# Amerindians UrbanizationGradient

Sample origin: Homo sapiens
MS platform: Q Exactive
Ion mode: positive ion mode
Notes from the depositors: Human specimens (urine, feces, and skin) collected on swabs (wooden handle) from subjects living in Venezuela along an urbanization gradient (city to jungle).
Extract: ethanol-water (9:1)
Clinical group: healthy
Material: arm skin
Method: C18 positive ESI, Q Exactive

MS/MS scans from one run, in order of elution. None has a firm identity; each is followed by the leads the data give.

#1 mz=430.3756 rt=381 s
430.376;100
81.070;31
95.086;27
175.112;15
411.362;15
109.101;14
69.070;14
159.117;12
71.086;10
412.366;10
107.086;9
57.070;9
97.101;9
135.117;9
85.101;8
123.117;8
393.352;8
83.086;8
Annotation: Likely formula C29H48O2 ([M+H]+, ion C29H49O2+). What was isolated is the M+1 isotope of that ion. (p = 0.74)

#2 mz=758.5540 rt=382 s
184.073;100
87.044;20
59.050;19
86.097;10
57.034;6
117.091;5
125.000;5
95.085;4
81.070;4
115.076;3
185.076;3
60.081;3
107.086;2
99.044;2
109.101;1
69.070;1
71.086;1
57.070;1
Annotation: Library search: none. Candidate ion formulas, none certain: C43H77NNaO8+ 0.09. Small ions: 87.044 C4H7O2+, 86.097 C5H12N+, 59.050 C3H7O+, 57.034 C3H5O+.

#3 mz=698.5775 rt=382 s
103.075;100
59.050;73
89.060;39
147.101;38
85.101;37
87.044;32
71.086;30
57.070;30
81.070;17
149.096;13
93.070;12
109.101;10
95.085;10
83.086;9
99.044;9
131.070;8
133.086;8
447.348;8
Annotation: Ion formula probably C37H80NO10+. (p = 0.67).
Candidates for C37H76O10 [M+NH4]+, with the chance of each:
CCCCCCCCCCCCCCCCCCOCCOCCOCCOCCOCCOCCOCCOCCOCCOC 0.38
something else 0.62
Assigned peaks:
57.070: C4H9+
59.050: C3H7O+
71.086: C5H11+
81.070: C6H9+
83.086: C6H11+
85.101: C6H13+
87.044: C4H7O2+
93.070: C7H9+
95.085: C7H11+
99.044: C5H7O2+
103.075: C5H11O2+
109.101: C8H13+
131.070: C6H11O3+
147.101: C7H15O3+
149.096: C10H13O+

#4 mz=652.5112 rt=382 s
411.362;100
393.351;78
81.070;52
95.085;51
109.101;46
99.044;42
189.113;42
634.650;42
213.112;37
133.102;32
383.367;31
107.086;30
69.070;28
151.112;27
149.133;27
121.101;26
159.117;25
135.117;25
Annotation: Ion formula probably C38H70NO7+. This scan alone may not settle the call. (p = 0.54).
Assigned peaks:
69.070: C5H9+
81.070: C6H9+
95.085: C7H11+
99.044: C5H7O2+
107.086: C8H11+
109.101: C8H13+
135.117: C10H15+
149.133: C11H17+
151.112: C10H15O+
159.117: C12H15+
189.113: C9H17O4+
213.112: C11H17O4+
383.367: C28H47+

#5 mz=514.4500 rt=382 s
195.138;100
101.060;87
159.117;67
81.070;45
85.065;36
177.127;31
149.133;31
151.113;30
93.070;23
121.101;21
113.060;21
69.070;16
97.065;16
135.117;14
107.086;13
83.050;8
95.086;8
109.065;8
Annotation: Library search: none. No confident formula. Small ions: 159.117 C12H15+, 151.113 C10H15O+, 149.133 C11H17+, 135.117 C10H15+, 107.086 C8H11+, 95.086 C7H11+, 93.070 C7H9+, 83.050 C5H7O+, 81.070 C6H9+, 69.070 C5H9+.

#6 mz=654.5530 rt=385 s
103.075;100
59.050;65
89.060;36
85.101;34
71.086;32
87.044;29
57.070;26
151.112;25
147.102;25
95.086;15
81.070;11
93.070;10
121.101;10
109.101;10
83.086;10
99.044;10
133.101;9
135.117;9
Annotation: [M+NH4]+ of C35H72O9; a weak lead is CCCCCCCCCCCCCCCCCCOCCOCCOCCOCCOCCOCCOCCOCCOC or something close to it. This scan alone may not settle the call. (p = 0.51).
Candidates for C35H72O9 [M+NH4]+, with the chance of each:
CCCCCCCCCCCCCCCCCCOCCOCCOCCOCCOCCOCCOCCOCCOC 0.30
something else 0.70
Assigned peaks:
57.070: C4H9+
59.050: C3H7O+
71.086: C5H11+
81.070: C6H9+
83.086: C6H11+
85.101: C6H13+
87.044: C4H7O2+
93.070: C7H9+
95.086: C7H11+
99.044: C5H7O2+
103.075: C5H11O2+
109.101: C8H13+
135.117: C10H15+
147.102: C7H15O3+
151.112: C10H15O+

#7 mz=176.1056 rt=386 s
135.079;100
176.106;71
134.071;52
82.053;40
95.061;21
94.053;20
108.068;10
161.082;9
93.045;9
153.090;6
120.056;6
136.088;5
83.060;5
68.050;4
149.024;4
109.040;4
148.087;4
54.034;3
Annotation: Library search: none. No confident formula.

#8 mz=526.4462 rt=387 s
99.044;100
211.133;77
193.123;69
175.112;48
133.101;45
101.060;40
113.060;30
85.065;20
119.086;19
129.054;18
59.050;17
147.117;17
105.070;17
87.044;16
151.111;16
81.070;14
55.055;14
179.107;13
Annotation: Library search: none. Candidate ion formulas, none certain: C31H60NO5+ 0.81. Under C31H60NO5+: assigned ions: 211.133 C12H19O3+, 193.123 C12H17O2+, 179.107 C11H15O2+, 175.112 C12H15O+, 151.111 C10H15O+, 147.117 C11H15+, 129.054 C6H9O3+, 119.086 C9H11+, 113.060 C6H9O2+, 105.070 C8H9+, 101.060 C5H9O2+, 99.044 C5H7O2+, 87.044 C4H7O2+, 85.065 C5H9O+, 81.070 C6H9+, 59.050 C3H7O+, 55.055 C4H7+.

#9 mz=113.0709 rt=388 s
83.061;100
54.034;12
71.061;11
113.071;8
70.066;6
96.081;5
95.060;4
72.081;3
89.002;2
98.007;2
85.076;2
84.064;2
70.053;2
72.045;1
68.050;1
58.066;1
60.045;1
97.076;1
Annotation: Likely formula C5H8N2O ([M+H]+, ion C5H9N2O+). (p = 0.77).
Assigned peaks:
54.034: C3H4N+
70.066: C4H8N+
71.061: C3H7N2+
83.061: C4H7N2+
113.071: C5H9N2O+ (precursor)

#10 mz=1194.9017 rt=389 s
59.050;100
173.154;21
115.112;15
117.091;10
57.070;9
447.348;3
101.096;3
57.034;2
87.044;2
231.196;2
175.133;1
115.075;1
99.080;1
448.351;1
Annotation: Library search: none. No confident formula. Small ions: 59.050 C3H7O+, 57.070 C4H9+.

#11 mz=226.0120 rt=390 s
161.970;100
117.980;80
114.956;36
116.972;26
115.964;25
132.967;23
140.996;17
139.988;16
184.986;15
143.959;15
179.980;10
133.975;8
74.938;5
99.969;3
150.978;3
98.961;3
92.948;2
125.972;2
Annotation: Likely inorganic or metal-containing ion. (p = 0.80)

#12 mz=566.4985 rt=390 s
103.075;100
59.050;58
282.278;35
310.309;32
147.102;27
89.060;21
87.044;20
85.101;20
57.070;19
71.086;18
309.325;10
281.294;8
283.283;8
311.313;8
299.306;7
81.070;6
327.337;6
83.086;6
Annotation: Ion formula probably C31H68NO7+. (p = 0.57).
Assigned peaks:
57.070: C4H9+
59.050: C3H7O+
71.086: C5H11+
81.070: C6H9+
83.086: C6H11+
85.101: C6H13+
87.044: C4H7O2+
103.075: C5H11O2+
147.102: C7H15O3+
282.278: C18H36NO+

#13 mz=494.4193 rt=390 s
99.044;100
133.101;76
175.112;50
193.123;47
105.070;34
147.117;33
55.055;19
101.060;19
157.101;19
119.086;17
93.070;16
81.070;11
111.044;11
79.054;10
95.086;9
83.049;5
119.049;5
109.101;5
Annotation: Likely formula C30H52O4 ([M+NH4]+, ion C30H56NO4+). (p = 0.81).
Assigned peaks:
55.055: C4H7+
79.054: C6H7+
81.070: C6H9+
83.049: C5H7O+
93.070: C7H9+
95.086: C7H11+
99.044: C5H7O2+
101.060: C5H9O2+
105.070: C8H9+
109.101: C8H13+
111.044: C6H7O2+
119.049: C8H7O+
119.086: C9H11+
147.117: C11H15+
157.101: C12H13+
175.112: C12H15O+
193.123: C12H17O2+

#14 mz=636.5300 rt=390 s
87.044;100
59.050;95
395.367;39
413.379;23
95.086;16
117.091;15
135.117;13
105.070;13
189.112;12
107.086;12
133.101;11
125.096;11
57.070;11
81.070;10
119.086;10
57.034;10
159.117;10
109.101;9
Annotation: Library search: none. Candidate ion formulas, none certain: C37H70N3O5+ 0.22. Small ions: 159.117 C12H15+, 135.117 C10H15+, 119.086 C9H11+, 109.101 C8H13+, 107.086 C8H11+, 105.070 C8H9+, 95.086 C7H11+, 87.044 C4H7O2+, 81.070 C6H9+, 59.050 C3H7O+, 57.070 C4H9+, 57.034 C3H5O+.

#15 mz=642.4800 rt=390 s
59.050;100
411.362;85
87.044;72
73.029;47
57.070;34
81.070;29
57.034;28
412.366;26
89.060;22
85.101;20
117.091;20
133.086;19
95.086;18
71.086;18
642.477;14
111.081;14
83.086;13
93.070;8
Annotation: Likely formula C32H64O11 ([M+NH4]+, ion C32H68NO11+). This scan alone may not settle the call. (p = 0.86).
Candidates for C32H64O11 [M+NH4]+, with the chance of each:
CCCCCCCCCCCCCOCCOCCOCCOCCOCCOCCOCCOCCOCCOC=O (in silico) 0.12
CCCCCCCCCCCCCOCCOCCOCCOCCOCCOCCOCCOCCOCCC(=O)O 0.04
something else 0.84
Assigned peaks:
57.034: C3H5O+
57.070: C4H9+
59.050: C3H7O+
71.086: C5H11+
73.029: C3H5O2+
81.070: C6H9+
83.086: C6H11+
85.101: C6H13+
87.044: C4H7O2+
89.060: C4H9O2+
93.070: C7H9+
95.086: C7H11+
111.081: C7H11O+
117.091: C6H13O2+
642.477: C32H68NO11+ (precursor)
